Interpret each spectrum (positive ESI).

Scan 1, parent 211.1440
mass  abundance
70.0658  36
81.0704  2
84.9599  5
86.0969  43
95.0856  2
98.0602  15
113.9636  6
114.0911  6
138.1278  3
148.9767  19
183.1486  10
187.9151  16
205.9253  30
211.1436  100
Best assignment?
Likely formula C11H18N2O2 ([M+H]+, ion C11H19N2O2+). Likely class: Carboxylic acids and derivatives. Estimated probability 0.90. Observed at 12 s.
Structure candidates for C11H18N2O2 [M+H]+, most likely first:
- 26% Cyclo(proline-leucine), CC(C)CC1NC(=O)C2CCCN2C1=O
- 3% CC(C)CC1NC(=O)CCC=CNC1=O (in silico)
- 71% other

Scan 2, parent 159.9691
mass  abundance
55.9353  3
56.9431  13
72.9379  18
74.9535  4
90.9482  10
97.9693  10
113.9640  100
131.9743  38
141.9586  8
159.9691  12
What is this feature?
Likely inorganic or metal-containing ion. Estimated probability 0.80. Observed at 13 s.

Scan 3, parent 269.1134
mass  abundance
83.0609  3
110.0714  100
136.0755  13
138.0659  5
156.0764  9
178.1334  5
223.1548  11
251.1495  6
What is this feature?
Ion formula C12H17N2O5+; adduct and structure open. This scan alone may not settle the call. Observed at 24 s.

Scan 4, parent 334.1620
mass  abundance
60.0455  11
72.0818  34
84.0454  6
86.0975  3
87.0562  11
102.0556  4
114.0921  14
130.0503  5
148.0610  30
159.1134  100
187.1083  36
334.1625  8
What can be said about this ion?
Tentatively Ser-Val-Glu, CC(C)C(NC(=O)C(N)CO)C(=O)NC(CCC(=O)O)C(=O)O or a related isomer (C13H23N3O7, [M+H]+). Likely class: Polypeptides. Estimated probability 0.55. Observed at 36 s.
Structure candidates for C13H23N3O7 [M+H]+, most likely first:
- 55% Ser-Val-Glu, CC(C)C(NC(=O)C(N)CO)C(=O)NC(CCC(=O)O)C(=O)O
- 3% Val-Ser-Glu, CC(C)C(N)C(=O)NC(CO)C(=O)NC(CCC(=O)O)C(=O)O
- 42% other

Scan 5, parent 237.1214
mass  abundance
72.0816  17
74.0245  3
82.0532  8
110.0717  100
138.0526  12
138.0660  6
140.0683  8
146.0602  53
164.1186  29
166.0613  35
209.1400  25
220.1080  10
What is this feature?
Likely formula C10H18N2O3 ([M+Na]+, ion C10H18N2NaO3+). Likely class: Carboxylic acids and derivatives. This scan alone may not settle the call. Estimated probability 0.90. Observed at 43 s.
Structure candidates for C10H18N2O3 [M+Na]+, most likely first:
- 9% H-Pro-Val-OH, CC(C)C(NC(=O)C1CCCN1)C(=O)O
- 8% Valylproline, CC(C)C(N)C(=O)N1CCCC1C(=O)O
- 83% other

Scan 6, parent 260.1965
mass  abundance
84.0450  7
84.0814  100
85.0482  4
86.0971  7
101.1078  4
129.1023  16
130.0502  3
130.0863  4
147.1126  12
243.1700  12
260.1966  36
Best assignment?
Tentatively H-Lys-Leu-OH, CC(C)CC(NC(=O)C(N)CCCCN)C(=O)O or a related isomer (C12H25N3O3, [M+H]+). Likely class: Carboxylic acids and derivatives. Estimated probability 0.57. Observed at 44 s.
Structure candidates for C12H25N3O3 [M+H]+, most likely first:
- 57% H-Lys-Leu-OH, CC(C)CC(NC(=O)C(N)CCCCN)C(=O)O
- 4% Lysyl-Isoleucine, CCC(C)C(NC(=O)C(N)CCCCN)C(=O)O
- 39% other

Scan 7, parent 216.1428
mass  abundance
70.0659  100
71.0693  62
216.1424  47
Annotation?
[M+H]+ of C10H18N2O3; probably H-Pro-Val-OH, CC(C)C(NC(=O)C1CCCN1)C(=O)O or a near isomer. Likely class: Carboxylic acids and derivatives. The selected precursor is its M+1 isotope peak. Estimated probability 0.73. Observed at 45 s.

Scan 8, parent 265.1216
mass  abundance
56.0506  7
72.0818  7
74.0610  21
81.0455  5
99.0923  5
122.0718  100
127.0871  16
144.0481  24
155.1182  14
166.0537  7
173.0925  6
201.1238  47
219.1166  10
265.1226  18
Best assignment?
Ion formula C10H21N2O4S+; adduct and structure open. Estimated probability 1.00. Observed at 45 s.

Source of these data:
Mass spectrometer: Q Exactive Focus
Preparation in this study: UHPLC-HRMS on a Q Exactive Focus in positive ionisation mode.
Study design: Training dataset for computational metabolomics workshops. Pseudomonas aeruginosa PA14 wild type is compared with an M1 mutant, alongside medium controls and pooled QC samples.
Method: UHPLC-HRMS Q Exactive Focus positive mode
Run type: pooled QC
Project: PA M1 PA14 dataset workshop material
